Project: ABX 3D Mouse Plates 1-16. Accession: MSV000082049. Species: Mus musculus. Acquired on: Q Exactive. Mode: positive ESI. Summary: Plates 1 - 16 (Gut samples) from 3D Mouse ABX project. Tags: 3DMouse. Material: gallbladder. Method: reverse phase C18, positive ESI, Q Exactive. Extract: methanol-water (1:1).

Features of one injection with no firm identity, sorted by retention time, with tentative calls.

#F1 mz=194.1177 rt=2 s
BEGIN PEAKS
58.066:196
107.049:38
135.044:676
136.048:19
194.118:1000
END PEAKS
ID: Fragment formulas: 135.044 C8H7O2+, 107.049 C7H7O+, 58.066 C3H8N+. [M]+ of C11H16NO2; best candidate, uncertain: (4-carboxyphenyl)methyl-trimethylazanium, C[N+](C)(C)Cc1ccc(C(=O)O)cc1. Confidence 0.58.
Structure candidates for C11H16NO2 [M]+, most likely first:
  (4-carboxyphenyl)methyl-trimethylazanium, C[N+](C)(C)Cc1ccc(C(=O)O)cc1 0.58
  (3-carboxyphenyl)methyl-trimethylazanium, C[N+](C)(C)Cc1cccc(C(=O)O)c1 0.06
  not listed 0.36

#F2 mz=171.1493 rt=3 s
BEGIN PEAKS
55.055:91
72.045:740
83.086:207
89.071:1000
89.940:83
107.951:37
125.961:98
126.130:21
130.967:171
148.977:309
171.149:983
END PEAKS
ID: Likely formula C9H18N2O ([M+H]+, ion C9H19N2O+). Confidence 0.88.
Structure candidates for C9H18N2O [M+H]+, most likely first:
  3-Cyclohexyl-1,1-dimethylurea, CN(C)C(=O)NC1CCCCC1 0.25
  not listed 0.75

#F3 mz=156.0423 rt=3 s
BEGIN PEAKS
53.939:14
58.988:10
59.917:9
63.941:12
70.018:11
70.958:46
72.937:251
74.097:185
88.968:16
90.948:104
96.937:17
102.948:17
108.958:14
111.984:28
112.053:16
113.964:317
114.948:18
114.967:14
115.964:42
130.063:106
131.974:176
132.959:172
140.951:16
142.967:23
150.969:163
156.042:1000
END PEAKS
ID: Likely inorganic or metal-containing ion. A better scan would help confirm this. Confidence 0.78.

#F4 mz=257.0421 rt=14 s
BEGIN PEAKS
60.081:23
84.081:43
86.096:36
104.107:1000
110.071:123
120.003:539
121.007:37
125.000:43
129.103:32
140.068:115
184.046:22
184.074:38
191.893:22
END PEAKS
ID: Best ion formula, uncertain: C7H14O8P+. Another ion of the same compound would help confirm this. Much of the strong signal is not assigned to this ion.

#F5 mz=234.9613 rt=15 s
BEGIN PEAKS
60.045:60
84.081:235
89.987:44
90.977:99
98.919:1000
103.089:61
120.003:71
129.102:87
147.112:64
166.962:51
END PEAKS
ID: Likely inorganic or metal-containing ion. A better scan would help confirm this. Confidence 0.78.

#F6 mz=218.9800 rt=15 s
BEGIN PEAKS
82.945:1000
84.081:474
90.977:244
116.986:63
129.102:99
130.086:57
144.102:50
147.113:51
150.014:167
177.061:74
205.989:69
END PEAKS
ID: Likely inorganic or metal-containing ion. A better scan would help confirm this. Confidence 0.78.

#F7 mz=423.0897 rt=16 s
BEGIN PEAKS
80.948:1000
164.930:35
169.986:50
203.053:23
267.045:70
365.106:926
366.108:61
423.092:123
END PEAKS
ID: Likely inorganic or metal-containing ion. A better scan would help confirm this. Confidence 0.78.

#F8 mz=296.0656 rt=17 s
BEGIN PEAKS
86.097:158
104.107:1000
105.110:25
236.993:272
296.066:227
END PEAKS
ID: Peaks explained: 236.993 C5H11KO6P+, 104.107 C5H14NO+, 86.097 C5H12N+. Likely Glycero-3-phosphocholine, C[N+](C)(C)CCOP(=O)([O-])OCC(O)CO (C8H20NO6P, [M+K]+). Class: Glycerophospholipids. Confidence 0.87.
Structure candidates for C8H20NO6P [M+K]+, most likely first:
  Glycero-3-phosphocholine, C[N+](C)(C)CCOP(=O)([O-])OCC(O)CO 0.87
  not listed 0.13

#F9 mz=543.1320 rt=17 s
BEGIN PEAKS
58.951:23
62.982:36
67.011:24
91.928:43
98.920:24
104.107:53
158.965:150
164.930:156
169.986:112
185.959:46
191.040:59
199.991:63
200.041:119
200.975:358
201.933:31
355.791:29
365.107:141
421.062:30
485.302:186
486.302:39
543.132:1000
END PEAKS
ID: Ion formula C21H28NaO15+; adduct and structure open. A better scan would help confirm this.

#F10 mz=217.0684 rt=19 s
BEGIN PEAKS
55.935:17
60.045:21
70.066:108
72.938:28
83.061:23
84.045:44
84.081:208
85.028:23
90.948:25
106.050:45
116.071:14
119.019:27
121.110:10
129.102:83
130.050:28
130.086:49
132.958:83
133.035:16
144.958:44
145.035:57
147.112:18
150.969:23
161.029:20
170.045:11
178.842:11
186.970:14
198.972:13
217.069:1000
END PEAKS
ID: Low-mass fragments fit 106.050 C3H8NO3+, 84.045 C4H6NO+, 70.066 C4H8N+.

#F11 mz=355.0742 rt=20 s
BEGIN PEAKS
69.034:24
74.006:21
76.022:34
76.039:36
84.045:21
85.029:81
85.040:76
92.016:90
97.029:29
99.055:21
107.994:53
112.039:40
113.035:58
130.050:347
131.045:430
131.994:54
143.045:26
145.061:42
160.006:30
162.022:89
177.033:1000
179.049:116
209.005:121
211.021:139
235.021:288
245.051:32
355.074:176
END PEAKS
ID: Peaks explained: 177.033 C5H9N2O3S+, 131.045 C4H7N2O3+, 130.050 C5H8NO3+. Likely Cys-Gly disulfide, NC(CSSCC(N)C(=O)NCC(=O)O)C(=O)NCC(=O)O or a close isomer (C10H18N4O6S2, [M+H]+). Class: Carboxylic acids and derivatives. Confidence 0.74.
Structure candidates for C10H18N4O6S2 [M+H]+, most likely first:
  Cys-Gly disulfide, NC(CSSCC(N)C(=O)NCC(=O)O)C(=O)NCC(=O)O 0.74
  not listed 0.26

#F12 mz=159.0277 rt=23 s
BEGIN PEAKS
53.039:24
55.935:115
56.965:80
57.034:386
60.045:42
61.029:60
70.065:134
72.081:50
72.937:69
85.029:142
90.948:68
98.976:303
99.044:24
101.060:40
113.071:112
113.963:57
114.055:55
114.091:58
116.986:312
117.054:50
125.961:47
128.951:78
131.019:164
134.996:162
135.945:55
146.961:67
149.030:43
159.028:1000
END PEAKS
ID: Likely inorganic or metal-containing ion. A better scan would help confirm this. Confidence 0.78.

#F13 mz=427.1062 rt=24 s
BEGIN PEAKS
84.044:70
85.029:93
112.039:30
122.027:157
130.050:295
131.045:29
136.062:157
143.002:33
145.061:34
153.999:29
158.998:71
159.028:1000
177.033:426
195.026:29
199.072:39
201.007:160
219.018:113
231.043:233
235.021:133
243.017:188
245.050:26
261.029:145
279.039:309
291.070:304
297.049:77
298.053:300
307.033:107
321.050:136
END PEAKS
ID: Low-mass fragments fit 136.062 C5H6N5+, 130.050 C5H8NO3+, 85.029 C4H5O2+.

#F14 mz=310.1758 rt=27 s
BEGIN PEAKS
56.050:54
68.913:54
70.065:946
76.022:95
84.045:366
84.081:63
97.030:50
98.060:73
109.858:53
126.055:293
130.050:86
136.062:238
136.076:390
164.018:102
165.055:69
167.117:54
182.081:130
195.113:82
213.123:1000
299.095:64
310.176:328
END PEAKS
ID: Fragments: 213.123 C10H17N2O3+, 182.081 C9H12NO3+, 136.076 C8H10NO+, 126.055 C6H8NO2+, 84.045 C4H6NO+, 70.065 C4H8N+. Likely Pro-Pro-Pro, O=C(O)C1CCCN1C(=O)C1CCCN1C(=O)C1CCCN1 or a close isomer (C15H23N3O4, [M+H]+). Class: Polypeptides. Confidence 0.72.
Structure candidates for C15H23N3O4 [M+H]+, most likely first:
  Pro-Pro-Pro, O=C(O)C1CCCN1C(=O)C1CCCN1C(=O)C1CCCN1 0.72
  not listed 0.28

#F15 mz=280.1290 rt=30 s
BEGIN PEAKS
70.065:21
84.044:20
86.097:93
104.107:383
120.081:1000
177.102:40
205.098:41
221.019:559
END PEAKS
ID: Fragment formulas: 205.098 C11H13N2O2+, 120.081 C8H10N+, 104.107 C5H14NO+, 86.097 C5H12N+. Likely Phe-Gly-Gly, NC(Cc1ccccc1)C(=O)NCC(=O)NCC(=O)O or a close isomer (C13H17N3O4, [M+H]+). Confidence 0.76.
Structure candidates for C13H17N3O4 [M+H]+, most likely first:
  Phe-Gly-Gly, NC(Cc1ccccc1)C(=O)NCC(=O)NCC(=O)O 0.76
  not listed 0.24

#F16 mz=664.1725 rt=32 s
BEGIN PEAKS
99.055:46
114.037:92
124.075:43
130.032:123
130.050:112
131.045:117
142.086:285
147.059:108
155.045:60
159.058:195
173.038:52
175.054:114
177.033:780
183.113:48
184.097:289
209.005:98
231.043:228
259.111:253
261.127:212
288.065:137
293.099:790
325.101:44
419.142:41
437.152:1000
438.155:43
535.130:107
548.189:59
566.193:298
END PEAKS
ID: Precursor loses C5H7NO3 to 535.130. Low-mass fragments fit 155.045 C6H7N2O3+, 142.086 C7H12NO2+, 130.050 C5H8NO3+.

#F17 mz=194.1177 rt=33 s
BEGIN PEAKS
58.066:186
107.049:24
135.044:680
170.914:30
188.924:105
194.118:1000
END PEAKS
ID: Fragment formulas: 135.044 C8H7O2+, 58.066 C3H8N+. [M]+ of C11H16NO2; best candidate, uncertain: (4-carboxyphenyl)methyl-trimethylazanium, C[N+](C)(C)Cc1ccc(C(=O)O)cc1. Confidence 0.57.
Structure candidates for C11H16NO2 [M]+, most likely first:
  (4-carboxyphenyl)methyl-trimethylazanium, C[N+](C)(C)Cc1ccc(C(=O)O)cc1 0.57
  (3-carboxyphenyl)methyl-trimethylazanium, C[N+](C)(C)Cc1cccc(C(=O)O)c1 0.06
  not listed 0.37

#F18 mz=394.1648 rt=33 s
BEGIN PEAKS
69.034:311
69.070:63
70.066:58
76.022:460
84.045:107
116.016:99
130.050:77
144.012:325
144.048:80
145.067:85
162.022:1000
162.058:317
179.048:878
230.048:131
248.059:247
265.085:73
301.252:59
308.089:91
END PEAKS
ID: Main product ions: 162.022 C5H8NO3S+, 144.012 C5H6NO2S+, 76.022 C2H6NS+. Best ion formula, uncertain: C15H28N3O7S+. Confidence 0.50.
Structure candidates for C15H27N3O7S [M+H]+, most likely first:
  CC(C)(CCO)SCC(NC(=O)CCC(N)C(=O)O)C(=O)NCC(=O)O 0.39
  not listed 0.61

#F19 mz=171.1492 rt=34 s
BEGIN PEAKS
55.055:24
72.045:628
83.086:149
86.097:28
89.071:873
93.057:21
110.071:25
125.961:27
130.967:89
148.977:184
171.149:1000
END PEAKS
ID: Assigned ions: 89.071 C3H9N2O+, 83.086 C6H11+, 72.045 C3H6NO+. Likely formula C9H18N2O ([M+H]+, ion C9H19N2O+). Confidence 0.89.
Structure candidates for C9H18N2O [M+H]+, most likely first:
  3-Cyclohexyl-1,1-dimethylurea, CN(C)C(=O)NC1CCCCC1 0.28
  not listed 0.72
